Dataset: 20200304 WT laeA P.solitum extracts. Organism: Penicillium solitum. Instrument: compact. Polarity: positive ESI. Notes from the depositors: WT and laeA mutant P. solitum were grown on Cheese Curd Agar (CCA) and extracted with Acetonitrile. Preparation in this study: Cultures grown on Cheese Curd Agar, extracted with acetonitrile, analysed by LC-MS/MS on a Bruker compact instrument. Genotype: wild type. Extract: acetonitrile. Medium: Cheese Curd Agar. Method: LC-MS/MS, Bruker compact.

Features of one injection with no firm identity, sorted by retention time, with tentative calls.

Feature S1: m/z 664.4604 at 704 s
113.131 → 11 "C8H17+"
133.086 → 100 "C6H13O3+"
134.085 → 13
147.080 → 32 "C10H11O+"
165.091 → 31 "C10H13O2+"
166.105 → 11
177.116 → 39
191.106 → 16 "C12H15O2+"
221.149 → 12
233.189 → 58 "C16H25O+"
234.200 → 14
235.137 → 11
265.154 → 10
271.116 → 11 "C13H19O6+"
277.217 → 90 "C18H29O2+"
278.222 → 31
318.244 → 12 "C20H32NO2+"
321.243 → 19 "C20H33O3+"
Tentative composition C34H66NO11+. (p = 0.57)

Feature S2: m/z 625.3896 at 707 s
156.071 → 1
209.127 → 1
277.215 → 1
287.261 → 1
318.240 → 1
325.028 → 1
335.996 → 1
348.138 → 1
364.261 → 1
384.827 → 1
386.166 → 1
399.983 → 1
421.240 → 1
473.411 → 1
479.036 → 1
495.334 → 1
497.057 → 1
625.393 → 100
Ion formula C32H58NaO10+; adduct and structure open. Another ion of the same compound would help confirm this.

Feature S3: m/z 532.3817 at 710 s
107.050 → 14 "C7H7O+"
121.064 → 39 "C8H9O+"
122.068 → 10
133.084 → 86
147.079 → 35 "C10H11O+"
149.095 → 15 "C10H13O+"
163.079 → 15
165.092 → 88 "C10H13O2+"
177.116 → 36
209.117 → 32 "C12H17O3+"
233.192 → 100 "C16H25O+"
234.193 → 21
259.208 → 10 "C18H27O+"
277.218 → 64 "C18H29O2+"
278.220 → 29
321.236 → 11
403.226 → 14
484.234 → 10
Tentative composition C28H54NO8+. Another ion of the same compound would help confirm this. (p = 0.69)

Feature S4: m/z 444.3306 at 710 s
117.076 → 9
121.065 → 100 "C8H9O+"
122.069 → 15
133.086 → 72
135.086 → 9
147.081 → 23 "C10H11O+"
156.955 → 9
163.069 → 15
165.085 → 43
177.117 → 9
207.034 → 9
209.120 → 12
233.190 → 71 "C16H25O+"
240.012 → 9
259.130 → 11
277.218 → 21
315.192 → 16
359.036 → 9
Tentative composition C24H46NO6+. (p = 0.54)

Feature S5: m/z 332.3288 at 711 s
95.085 → 9 "C7H11+"
98.063 → 8
115.959 → 23
119.085 → 17 "C9H11+"
132.975 → 11
144.992 → 8
194.112 → 8
201.087 → 12
208.879 → 12
209.870 → 9
227.036 → 10
229.114 → 9
236.089 → 8
237.873 → 10
240.269 → 100 "C16H34N+"
240.969 → 10
241.268 → 36
332.327 → 17
Tentatively Benzyl-dimethyl-tetradecylammonium, CCCCCCCCCCCCCC[N+](C)(C)Cc1ccccc1 or a related isomer (C23H42N, [M]+). (p = 0.62).
Structure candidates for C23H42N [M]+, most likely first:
  Benzyl-dimethyl-tetradecylammonium, CCCCCCCCCCCCCC[N+](C)(C)Cc1ccccc1 (0.62)
  something else (0.38)

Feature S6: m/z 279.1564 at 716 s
95.085 → 39 "C7H11+"
97.069 → 25
97.102 → 42 "C7H13+"
100.072 → 15
105.033 → 13 "C7H5O+"
105.070 → 36 "C8H9+"
109.063 → 12 "C7H9O+"
109.102 → 32 "C8H13+"
111.080 → 14 "C7H11O+"
119.084 → 11 "C9H11+"
121.100 → 20 "C9H13+"
123.121 → 14
125.985 → 13
149.024 → 100 "C8H5O3+"
156.993 → 12
160.991 → 14
169.068 → 10
180.923 → 12
Tentative composition C16H23O4+. A better scan would help confirm this. (p = 0.70)

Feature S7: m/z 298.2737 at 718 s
95.086 → 85 "C7H11+"
96.091 → 18
97.100 → 25 "C7H13+"
105.069 → 21 "C8H9+"
107.084 → 28 "C8H11+"
109.066 → 14 "C7H9O+"
109.101 → 100 "C8H13+"
111.080 → 14 "C7H11O+"
117.070 → 12 "C9H9+"
119.084 → 16 "C9H11+"
121.100 → 20 "C9H13+"
123.116 → 20 "C9H15+"
133.101 → 15 "C10H13+"
135.116 → 18 "C10H15+"
153.125 → 16
155.107 → 21 "C9H15O2+"
161.135 → 13
173.116 → 23
Tentative composition C18H36NO2+. (p = 0.81)

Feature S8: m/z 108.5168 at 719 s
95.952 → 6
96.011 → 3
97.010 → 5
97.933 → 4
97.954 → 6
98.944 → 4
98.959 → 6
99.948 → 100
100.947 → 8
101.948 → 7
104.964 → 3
Reads as inorganic or metal-containing ion. (p = 0.80)

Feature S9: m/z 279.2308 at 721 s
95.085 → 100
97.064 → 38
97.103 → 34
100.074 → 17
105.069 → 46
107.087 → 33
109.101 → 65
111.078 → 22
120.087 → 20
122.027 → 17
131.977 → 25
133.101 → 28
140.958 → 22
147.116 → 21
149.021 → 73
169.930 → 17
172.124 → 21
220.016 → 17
Tentative composition C18H31O2+. Some main peaks are unassigned, so the spectrum may be mixed.

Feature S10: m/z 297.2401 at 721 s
95.085 → 100 "C7H11+"
97.103 → 9
100.075 → 7
105.071 → 8 "C8H9+"
107.085 → 30 "C8H11+"
109.100 → 34 "C8H13+"
119.083 → 18
121.099 → 22 "C9H13+"
123.116 → 10 "C9H15+"
135.116 → 19 "C10H15+"
136.122 → 8
147.113 → 10
149.132 → 11 "C11H17+"
156.135 → 9
183.139 → 9 "C11H19O2+"
189.153 → 7
263.923 → 6
265.022 → 9
Tentative composition C18H33O3+. (p = 0.66)

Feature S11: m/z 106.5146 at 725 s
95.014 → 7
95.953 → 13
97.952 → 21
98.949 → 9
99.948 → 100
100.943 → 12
Reads as inorganic or metal-containing ion. (p = 0.80)

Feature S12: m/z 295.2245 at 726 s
95.051 → 27 "C6H7O+"
95.087 → 100 "C7H11+"
97.065 → 38 "C6H9O+"
97.099 → 41
105.067 → 38
107.084 → 75 "C8H11+"
109.101 → 52 "C8H13+"
117.956 → 21
119.085 → 29 "C9H11+"
121.100 → 47 "C9H13+"
123.115 → 17
131.081 → 17
133.097 → 18
135.118 → 14 "C10H15+"
145.102 → 16 "C11H13+"
155.111 → 18
156.138 → 21
183.136 → 14 "C11H19O2+"
Tentative composition C18H31O3+. A better scan would help confirm this. (p = 0.80)

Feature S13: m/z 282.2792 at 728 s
95.087 → 100 "C7H11+"
97.064 → 23 "C6H9O+"
97.102 → 29 "C7H13+"
100.076 → 19 "C5H10NO+"
105.069 → 21 "C8H9+"
107.085 → 30 "C8H11+"
109.100 → 39 "C8H13+"
112.084 → 19
113.962 → 14
114.091 → 25 "C6H12NO+"
133.104 → 21
140.992 → 18
149.020 → 21
150.027 → 26
161.126 → 13
167.141 → 13
200.022 → 13
240.265 → 14
Tentative composition C18H36NO+. (p = 0.80)

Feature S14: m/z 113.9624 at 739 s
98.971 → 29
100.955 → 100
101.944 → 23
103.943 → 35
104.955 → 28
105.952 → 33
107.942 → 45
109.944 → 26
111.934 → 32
Reads as inorganic or metal-containing ion. (p = 0.80)

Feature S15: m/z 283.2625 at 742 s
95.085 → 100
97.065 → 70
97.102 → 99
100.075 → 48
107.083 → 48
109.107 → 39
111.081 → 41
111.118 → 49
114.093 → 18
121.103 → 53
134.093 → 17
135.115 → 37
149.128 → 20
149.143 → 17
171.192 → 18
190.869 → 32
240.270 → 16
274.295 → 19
Probably FA 18:1, C18H34O2, as [M+H]+. Some main peaks are unassigned, so the spectrum may be mixed.
